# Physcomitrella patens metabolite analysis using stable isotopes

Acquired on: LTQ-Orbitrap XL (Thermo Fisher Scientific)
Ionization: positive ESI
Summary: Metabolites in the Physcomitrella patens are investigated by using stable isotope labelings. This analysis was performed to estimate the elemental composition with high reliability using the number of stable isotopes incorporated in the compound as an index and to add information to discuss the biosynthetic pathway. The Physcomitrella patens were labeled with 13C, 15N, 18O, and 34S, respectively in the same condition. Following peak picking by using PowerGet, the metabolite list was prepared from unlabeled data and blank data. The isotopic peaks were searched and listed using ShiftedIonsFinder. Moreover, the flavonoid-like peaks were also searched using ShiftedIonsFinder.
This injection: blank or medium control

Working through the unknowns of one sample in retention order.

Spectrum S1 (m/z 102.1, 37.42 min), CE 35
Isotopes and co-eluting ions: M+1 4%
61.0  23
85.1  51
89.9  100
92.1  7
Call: Ion formula probably C5H12NO+. A better scan would help confirm this.

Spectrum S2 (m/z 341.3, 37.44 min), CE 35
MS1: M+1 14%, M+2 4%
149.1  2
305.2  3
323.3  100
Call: Ion formula probably C20H37O2S+. A better scan would help confirm this.

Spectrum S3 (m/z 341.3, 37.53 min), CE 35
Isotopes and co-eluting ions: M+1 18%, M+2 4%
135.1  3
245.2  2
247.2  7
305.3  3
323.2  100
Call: Ion formula probably C20H37O2S+. A better scan would help confirm this.

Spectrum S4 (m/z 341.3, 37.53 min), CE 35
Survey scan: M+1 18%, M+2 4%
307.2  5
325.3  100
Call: Ion formula probably C20H37O2S+. A better scan would help confirm this.

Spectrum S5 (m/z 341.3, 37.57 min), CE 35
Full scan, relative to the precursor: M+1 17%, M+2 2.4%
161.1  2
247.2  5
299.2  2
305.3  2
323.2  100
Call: Ion C20H37O2S+, likely [M+H]+ of C20H36O2S; structure open.

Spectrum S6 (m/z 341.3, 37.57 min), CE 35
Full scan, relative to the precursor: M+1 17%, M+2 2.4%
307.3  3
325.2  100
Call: Ion formula probably C20H37O2S+. A better scan would help confirm this.

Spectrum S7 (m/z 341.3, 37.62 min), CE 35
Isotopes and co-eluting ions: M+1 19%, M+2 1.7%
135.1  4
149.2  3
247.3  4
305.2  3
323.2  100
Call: Ion formula probably C20H37O2S+. A better scan would help confirm this.

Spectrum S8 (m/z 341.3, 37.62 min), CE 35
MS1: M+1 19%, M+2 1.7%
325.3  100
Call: Ion formula probably C20H37O2S+. A better scan would help confirm this.
